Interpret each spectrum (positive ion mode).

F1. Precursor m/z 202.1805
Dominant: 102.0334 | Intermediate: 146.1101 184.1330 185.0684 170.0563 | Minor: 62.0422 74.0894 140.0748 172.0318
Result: Best ion formula, uncertain: C11H24NO2+. This scan alone may not settle the call. Elutes at 3.8 min.

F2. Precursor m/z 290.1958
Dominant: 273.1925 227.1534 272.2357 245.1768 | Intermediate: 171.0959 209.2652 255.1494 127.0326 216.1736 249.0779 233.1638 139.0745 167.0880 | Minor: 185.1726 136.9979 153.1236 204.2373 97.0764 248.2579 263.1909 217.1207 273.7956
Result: Best ion formula, uncertain: C14H28NO5+. Elutes at 4.4 min.

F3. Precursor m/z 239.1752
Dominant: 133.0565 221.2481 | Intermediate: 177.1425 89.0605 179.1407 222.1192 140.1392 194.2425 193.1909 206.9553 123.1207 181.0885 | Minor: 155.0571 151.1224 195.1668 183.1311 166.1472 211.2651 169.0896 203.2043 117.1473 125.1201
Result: Best ion formula, uncertain: C13H23N2O2+. This scan alone may not settle the call. Much of the strong signal is not assigned to this ion. Elutes at 3.9 min.

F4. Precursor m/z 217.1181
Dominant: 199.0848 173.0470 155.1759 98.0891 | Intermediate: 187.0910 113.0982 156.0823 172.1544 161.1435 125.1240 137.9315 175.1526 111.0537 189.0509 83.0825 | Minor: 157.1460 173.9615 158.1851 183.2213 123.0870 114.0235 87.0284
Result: Likely formula C9H16N2O4 ([M+H]+, ion C9H17N2O4+). Much of the strong signal is not assigned to this ion. Elutes at 4.3 min.

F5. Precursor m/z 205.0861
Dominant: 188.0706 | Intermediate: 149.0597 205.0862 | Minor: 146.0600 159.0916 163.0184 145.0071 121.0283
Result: Reads as calcium adduct ion (CaC7H16N3Na+). (p = 0.63). Elutes at 3.7 min.

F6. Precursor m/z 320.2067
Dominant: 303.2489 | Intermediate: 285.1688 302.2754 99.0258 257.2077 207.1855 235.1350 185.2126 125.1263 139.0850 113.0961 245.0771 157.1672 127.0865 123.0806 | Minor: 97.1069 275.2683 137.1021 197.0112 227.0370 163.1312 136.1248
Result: Best ion formula, uncertain: C15H30NO6+. This scan alone may not settle the call. Much of the strong signal is not assigned to this ion. Elutes at 4.7 min.

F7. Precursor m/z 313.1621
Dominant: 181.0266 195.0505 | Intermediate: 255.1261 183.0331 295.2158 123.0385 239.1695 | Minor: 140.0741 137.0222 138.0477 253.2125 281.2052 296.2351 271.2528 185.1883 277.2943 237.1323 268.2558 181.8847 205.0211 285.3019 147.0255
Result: Best ion formula, uncertain: C14H26NaO6+. This scan alone may not settle the call. Much of the strong signal is not assigned to this ion. Elutes at 4.1 min.

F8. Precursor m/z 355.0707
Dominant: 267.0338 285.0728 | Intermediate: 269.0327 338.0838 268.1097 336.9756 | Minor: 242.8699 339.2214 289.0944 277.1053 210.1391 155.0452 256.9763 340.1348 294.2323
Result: Likely siloxane background ion. This scan alone may not settle the call. (p = 0.93). Elutes at 3.7 min.

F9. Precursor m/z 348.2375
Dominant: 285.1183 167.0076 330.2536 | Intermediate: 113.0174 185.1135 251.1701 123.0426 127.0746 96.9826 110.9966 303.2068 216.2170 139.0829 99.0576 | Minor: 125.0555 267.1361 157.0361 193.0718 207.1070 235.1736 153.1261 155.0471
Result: Best ion formula, uncertain: C17H34NO6+. This scan alone may not settle the call. Much of the strong signal is not assigned to this ion. Elutes at 4.6 min.

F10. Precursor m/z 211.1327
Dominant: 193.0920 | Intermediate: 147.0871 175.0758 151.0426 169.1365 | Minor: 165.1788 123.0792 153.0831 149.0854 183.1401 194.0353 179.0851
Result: Ion formula C12H19O3+; adduct and structure open. This scan alone may not settle the call. Much of the strong signal is not assigned to this ion. Elutes at 4.5 min.

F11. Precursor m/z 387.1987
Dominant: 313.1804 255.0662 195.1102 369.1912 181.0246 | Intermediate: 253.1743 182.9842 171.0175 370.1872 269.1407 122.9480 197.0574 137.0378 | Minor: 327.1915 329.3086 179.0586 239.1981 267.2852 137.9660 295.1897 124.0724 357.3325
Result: Best ion formula, uncertain: C17H32NaO8+. This scan alone may not settle the call. Much of the strong signal is not assigned to this ion. Elutes at 4.1 min.

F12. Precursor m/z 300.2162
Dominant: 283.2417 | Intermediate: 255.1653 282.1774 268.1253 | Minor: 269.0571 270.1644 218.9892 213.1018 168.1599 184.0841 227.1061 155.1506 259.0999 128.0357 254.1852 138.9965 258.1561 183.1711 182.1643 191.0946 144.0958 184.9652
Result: Best ion formula, uncertain: C16H30NO4+. This scan alone may not settle the call. Much of the strong signal is not assigned to this ion. Elutes at 3.4 min.

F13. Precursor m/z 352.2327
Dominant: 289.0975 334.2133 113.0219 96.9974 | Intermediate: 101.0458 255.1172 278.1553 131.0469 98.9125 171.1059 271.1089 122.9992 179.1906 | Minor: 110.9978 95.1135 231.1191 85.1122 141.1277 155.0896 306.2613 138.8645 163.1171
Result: Ion formula C16H34NO7+; adduct and structure open. This scan alone may not settle the call. Much of the strong signal is not assigned to this ion. Elutes at 4.0 min.

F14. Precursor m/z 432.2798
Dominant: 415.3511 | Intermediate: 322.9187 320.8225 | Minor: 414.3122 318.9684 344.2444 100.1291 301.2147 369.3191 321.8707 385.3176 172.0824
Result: Ion formula C18H42NO10+; adduct and structure open. This scan alone may not settle the call. Much of the strong signal is not assigned to this ion. Elutes at 4.0 min.

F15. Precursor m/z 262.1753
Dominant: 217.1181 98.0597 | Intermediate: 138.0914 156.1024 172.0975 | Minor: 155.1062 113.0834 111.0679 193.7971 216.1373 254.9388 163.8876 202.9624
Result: Losses from the precursor: C2H7N to 217.1181. Small ions: 155.1062 C9H15O2+, 98.0597 C5H8NO+. Tentative formulas, best first: C11H24N3O4+ 0.11. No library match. Elutes at 4.2 min.

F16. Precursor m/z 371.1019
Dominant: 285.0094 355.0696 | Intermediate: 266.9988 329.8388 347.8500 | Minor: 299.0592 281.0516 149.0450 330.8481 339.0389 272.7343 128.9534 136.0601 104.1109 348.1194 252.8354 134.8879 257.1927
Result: Likely siloxane background ion. (p = 0.95). Elutes at 3.6 min.

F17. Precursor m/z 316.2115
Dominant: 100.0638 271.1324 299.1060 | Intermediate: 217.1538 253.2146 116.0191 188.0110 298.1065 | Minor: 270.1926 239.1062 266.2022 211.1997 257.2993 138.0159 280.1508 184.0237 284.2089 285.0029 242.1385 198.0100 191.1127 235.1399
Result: Best ion formula, uncertain: C16H30NO5+. This scan alone may not settle the call. Much of the strong signal is not assigned to this ion. Elutes at 4.0 min.

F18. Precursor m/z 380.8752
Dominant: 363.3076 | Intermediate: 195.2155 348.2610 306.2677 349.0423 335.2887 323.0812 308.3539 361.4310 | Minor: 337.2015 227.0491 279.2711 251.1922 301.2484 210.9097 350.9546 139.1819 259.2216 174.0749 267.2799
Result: Likely inorganic or metal-containing ion. This scan alone may not settle the call. (p = 0.78). Elutes at 3.5 min.

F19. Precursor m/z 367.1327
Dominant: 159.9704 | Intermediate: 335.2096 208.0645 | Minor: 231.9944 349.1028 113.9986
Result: Tentatively COC(=O)C(NC(=O)Cc1ccccc1)C1NC(C(=O)O)C(C)(C)S1 (C17H22N2O5S, [M+H]+). This scan alone may not settle the call. (p = 0.66). Elutes at 3.6 min.
Chance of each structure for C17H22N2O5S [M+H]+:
COC(=O)C(NC(=O)Cc1ccccc1)C1NC(C(=O)O)C(C)(C)S1 0.66
none of these 0.34
Fragment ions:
208.0645 = C7H14NO4S+
159.9704 = C4H2NO4S+

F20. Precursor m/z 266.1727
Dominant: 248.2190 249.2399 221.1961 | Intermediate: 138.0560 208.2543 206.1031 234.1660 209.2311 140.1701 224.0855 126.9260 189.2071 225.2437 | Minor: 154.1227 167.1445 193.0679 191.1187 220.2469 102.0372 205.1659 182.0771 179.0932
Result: Ion formula C13H25NNaO3+; adduct and structure open. This ion alone may not settle the call. Much of the strong signal is not assigned to this ion. Elutes at 4.3 min.

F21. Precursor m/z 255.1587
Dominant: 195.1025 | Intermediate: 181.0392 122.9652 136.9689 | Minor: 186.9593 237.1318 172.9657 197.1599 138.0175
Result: Ion formula C14H23O4+; adduct and structure open. This scan alone may not settle the call. Elutes at 3.3 min.

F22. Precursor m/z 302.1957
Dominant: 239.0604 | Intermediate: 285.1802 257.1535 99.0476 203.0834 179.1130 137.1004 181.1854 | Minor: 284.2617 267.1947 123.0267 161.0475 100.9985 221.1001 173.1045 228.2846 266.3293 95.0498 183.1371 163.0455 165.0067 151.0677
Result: Best ion formula, uncertain: C15H28NO5+. This scan alone may not settle the call. Much of the strong signal is not assigned to this ion. Elutes at 4.7 min.

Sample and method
Sample origin: Homo sapiens
Mass spectrometer: LTQ Orbitrap Velos
Time: 36 h
Treatment: icMERS-CoV infection
Material: primary lung fibroblasts
Method: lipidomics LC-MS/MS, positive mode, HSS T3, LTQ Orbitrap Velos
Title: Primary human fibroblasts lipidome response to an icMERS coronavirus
